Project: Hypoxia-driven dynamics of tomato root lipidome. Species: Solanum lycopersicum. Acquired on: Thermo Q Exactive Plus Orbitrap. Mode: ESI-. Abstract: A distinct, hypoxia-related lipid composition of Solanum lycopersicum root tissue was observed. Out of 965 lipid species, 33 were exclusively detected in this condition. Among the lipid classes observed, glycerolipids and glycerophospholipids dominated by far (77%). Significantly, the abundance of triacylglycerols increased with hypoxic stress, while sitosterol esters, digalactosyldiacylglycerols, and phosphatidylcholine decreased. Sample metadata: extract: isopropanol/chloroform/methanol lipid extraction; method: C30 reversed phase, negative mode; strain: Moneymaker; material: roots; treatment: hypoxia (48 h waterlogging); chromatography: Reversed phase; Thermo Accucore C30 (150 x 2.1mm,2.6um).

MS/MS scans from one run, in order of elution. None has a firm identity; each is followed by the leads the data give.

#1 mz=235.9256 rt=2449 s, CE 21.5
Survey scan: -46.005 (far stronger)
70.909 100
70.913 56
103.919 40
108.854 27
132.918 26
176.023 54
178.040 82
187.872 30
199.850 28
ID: Likely inorganic or metal-containing ion. This scan alone may not settle the call.

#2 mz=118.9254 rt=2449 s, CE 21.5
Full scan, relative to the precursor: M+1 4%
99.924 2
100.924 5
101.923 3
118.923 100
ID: Likely inorganic or metal-containing ion.

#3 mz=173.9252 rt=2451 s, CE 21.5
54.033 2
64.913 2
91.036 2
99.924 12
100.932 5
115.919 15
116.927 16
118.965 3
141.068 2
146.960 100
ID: Likely inorganic or metal-containing ion.
